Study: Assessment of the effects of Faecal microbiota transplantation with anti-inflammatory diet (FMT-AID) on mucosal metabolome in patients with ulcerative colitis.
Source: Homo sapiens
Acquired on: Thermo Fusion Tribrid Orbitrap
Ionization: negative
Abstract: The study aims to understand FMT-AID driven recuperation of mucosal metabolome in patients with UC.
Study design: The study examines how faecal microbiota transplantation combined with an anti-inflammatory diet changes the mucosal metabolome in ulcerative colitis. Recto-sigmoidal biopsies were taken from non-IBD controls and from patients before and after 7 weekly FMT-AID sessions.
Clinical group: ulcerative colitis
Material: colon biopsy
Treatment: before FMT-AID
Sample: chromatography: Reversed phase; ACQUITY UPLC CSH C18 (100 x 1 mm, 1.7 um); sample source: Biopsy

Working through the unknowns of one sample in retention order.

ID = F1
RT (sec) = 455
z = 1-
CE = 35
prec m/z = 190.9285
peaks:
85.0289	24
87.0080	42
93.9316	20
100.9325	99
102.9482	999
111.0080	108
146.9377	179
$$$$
Reads as inorganic or metal-containing ion.

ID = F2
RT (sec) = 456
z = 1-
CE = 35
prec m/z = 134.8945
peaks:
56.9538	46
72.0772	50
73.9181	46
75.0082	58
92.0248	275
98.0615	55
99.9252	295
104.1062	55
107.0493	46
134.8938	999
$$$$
Reads as inorganic or metal-containing ion. This scan alone may not settle the call. The spectrum may be mixed.

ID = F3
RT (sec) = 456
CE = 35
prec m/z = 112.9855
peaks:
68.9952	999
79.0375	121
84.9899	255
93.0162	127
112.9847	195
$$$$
Likely Trifluoroacetic acid, O=C(O)C(F)(F)F (C2HF3O2, [M-H]-).
Peak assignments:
68.9952 = CF3- (loss of CO2)
84.9899 = CF3O- (loss of CO)
112.9847 = C2F3O2- (precursor)
Possible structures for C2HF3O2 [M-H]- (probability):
Trifluoroacetic acid, O=C(O)C(F)(F)F: 0.80
not listed: 0.20

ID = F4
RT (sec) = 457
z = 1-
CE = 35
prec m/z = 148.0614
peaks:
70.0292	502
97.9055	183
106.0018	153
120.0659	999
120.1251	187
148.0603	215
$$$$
Tentative composition C5H10NO4-.
Peak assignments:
70.0292 = C3H4NO- (loss of C2H6O3)
120.0659 = C4H10NO3- (loss of CO)
148.0603 = C5H10NO4- (precursor)

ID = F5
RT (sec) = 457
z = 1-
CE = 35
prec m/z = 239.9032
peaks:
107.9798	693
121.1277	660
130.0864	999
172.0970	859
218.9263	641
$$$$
Tentative composition C6HCl3NO3-. This scan alone may not settle the call. Much of the strong signal is not assigned to this ion.

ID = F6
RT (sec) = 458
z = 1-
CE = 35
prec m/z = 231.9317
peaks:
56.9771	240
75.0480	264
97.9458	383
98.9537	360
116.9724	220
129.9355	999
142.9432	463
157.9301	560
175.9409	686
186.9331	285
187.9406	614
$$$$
Reads as inorganic or metal-containing ion.

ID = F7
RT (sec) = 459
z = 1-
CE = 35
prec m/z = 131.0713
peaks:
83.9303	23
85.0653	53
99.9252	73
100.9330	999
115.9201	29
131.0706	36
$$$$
Reads as inorganic or metal-containing ion. The spectrum may be mixed.

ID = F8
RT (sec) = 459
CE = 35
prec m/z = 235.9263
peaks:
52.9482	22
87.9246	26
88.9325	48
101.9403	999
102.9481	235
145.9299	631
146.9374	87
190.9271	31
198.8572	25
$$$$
Reads as inorganic or metal-containing ion.

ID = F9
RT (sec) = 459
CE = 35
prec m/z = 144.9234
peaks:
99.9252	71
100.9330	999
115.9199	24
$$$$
Reads as inorganic or metal-containing ion.

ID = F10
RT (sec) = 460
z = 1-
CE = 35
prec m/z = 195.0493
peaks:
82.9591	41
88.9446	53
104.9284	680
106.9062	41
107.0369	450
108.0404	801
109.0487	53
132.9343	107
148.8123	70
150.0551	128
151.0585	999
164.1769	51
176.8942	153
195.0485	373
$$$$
Ion formula C9H8NO4-; adduct and structure open. The selected precursor is its M+1 isotope peak.

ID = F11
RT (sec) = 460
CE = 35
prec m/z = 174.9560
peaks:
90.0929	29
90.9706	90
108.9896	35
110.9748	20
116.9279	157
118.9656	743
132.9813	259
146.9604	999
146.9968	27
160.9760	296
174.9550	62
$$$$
Likely calcium adduct ion: CaC3H3O6-.

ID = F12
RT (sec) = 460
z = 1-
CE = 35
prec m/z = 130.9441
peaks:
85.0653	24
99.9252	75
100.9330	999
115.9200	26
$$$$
Reads as inorganic or metal-containing ion.

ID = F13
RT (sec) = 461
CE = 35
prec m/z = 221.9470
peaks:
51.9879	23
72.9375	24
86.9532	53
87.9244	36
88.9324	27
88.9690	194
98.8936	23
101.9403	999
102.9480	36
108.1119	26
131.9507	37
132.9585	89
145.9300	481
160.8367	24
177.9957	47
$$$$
Reads as inorganic or metal-containing ion.

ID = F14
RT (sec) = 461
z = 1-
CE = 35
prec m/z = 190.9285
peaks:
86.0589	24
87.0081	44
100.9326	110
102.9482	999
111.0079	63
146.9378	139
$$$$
Reads as inorganic or metal-containing ion.

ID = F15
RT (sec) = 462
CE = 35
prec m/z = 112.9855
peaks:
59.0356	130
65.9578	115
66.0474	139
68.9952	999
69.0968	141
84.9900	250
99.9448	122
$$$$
Ion C2F3O2-, likely [M-H]- of C2HF3O2; structure open. This scan alone may not settle the call.
Peak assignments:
68.9952 = CF3- (loss of CO2)
84.9900 = CF3O- (loss of CO)
Possible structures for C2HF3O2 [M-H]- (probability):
Trifluoroacetic acid, O=C(O)C(F)(F)F: 0.48
2,2-difluoro-2-hydroxyacetyl fluoride, O=C(F)C(O)(F)F: 0.12
fluoro 2,2-difluoroacetate, O=C(OF)C(F)F: 0.03
not listed: 0.37

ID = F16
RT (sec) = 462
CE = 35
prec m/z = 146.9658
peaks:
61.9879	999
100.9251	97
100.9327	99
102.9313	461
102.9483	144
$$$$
Reads as inorganic or metal-containing ion. This scan alone may not settle the call. The spectrum may be mixed.
